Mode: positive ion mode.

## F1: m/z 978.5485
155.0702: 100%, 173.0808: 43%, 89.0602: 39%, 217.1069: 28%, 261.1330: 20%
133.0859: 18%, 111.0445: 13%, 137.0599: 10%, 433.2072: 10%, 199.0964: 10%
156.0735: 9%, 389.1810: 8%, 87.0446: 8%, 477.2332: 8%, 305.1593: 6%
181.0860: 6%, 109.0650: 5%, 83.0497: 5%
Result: Fragments with one fitting formula: 89.0602 C4H9O2+, 87.0446 C4H7O2+. No confident formula. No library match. RT 4.5 min.

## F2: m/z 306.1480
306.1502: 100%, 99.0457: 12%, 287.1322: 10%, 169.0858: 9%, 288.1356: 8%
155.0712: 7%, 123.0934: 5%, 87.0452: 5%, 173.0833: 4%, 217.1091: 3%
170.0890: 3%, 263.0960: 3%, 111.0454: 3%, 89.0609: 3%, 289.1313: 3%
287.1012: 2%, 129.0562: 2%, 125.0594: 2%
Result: Fragments with one fitting formula: 123.0934 C7H11N2+, 99.0457 C5H7O2+, 89.0609 C4H9O2+, 87.0452 C4H7O2+. Candidate ion formulas, none certain: C12H24N3O4S+ (score 0.39, explains 74%). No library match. RT 2.3 min.

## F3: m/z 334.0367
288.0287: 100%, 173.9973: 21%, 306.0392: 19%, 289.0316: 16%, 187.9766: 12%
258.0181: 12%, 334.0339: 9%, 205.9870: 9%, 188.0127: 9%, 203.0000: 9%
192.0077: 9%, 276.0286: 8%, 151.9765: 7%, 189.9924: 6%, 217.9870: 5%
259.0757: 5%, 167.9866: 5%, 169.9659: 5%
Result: Likely iron adduct ion: FeC11H18O8+. RT 2.4 min.

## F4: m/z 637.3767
637.3766: 100% <precursor>, 89.0602: 14% <C4H9O2+>, 133.0860: 8%, 319.1724: 6%, 363.1986: 5% <C15H32NaO8+>
301.1616: 5%, 275.1458: 5%, 345.1881: 4%, 87.0446: 4% <C4H7O2+>, 257.1357: 3%
102.0678: 3%, 389.2144: 3% <C17H34NaO8+>, 407.2248: 3%, 80.0551: 3%, 103.0757: 3% <C5H11O2+>
177.1147: 2%, 595.3264: 2% <C26H52NaO13+ loss of C3H6>, 433.2427: 2% <C19H38NaO9+>
Result: C29H58NaO13+; most likely C29H58O13 as [M+Na]+. No structure assigned. Another ion of the same compound would help confirm this. RT 4.1 min.

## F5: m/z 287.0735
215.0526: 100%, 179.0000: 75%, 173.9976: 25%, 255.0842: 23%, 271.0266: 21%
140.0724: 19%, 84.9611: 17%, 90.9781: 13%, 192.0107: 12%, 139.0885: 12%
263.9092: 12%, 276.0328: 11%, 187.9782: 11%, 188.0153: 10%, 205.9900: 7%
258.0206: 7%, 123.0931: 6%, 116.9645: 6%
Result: Likely iron adduct ion: FeC15H19O2+. RT 2.0 min.

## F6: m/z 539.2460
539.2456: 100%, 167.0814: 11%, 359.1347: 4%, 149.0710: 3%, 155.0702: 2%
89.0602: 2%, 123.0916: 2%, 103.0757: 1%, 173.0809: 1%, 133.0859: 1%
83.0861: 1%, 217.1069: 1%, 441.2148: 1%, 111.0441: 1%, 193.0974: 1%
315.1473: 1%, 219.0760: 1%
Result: Fragments with one fitting formula: 89.0602 C4H9O2+, 83.0861 C6H11+. No confident formula. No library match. RT 4.6 min.

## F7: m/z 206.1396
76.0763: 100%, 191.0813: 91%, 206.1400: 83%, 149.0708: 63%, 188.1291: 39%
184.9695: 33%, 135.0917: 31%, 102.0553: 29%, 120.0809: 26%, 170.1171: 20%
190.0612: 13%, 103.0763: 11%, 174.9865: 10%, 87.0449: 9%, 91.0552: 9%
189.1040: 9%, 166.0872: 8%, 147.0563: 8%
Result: [M+H]+ of C9H19NO4; a weak lead is Dexpanthenol, CC(C)(CO)C(O)C(=O)NCCCO or something close to it. RT 0.5 min.

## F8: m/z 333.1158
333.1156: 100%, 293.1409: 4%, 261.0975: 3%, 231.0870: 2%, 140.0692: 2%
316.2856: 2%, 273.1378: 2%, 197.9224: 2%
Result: Best ion formula, uncertain: C12H22NaO9+. A better scan would help confirm this. RT 1.6 min.

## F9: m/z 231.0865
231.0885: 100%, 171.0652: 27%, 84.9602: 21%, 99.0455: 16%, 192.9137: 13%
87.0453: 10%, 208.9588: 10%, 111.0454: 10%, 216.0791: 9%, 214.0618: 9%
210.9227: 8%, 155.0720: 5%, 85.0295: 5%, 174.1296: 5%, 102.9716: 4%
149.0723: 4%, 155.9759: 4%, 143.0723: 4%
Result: Mass differences fit NH3 to 214.0618, C2H4O2 to 171.0652, C5H8O4 to 99.0455, C6H10O4 to 85.0295. Fragments with one fitting formula: 111.0454 C6H7O2+, 99.0455 C5H7O2+, 87.0453 C4H7O2+, 85.0295 C4H5O2+. No confident formula. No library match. RT 1.7 min.

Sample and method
Source: Homo sapiens
Mass spectrometer: Q Exactive
Preparation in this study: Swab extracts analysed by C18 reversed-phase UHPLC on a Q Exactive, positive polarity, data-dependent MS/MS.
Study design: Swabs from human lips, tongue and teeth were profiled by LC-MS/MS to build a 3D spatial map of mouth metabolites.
Method: C18 RP-UHPLC, Q Exactive, positive mode
Material: mouth swab
Title: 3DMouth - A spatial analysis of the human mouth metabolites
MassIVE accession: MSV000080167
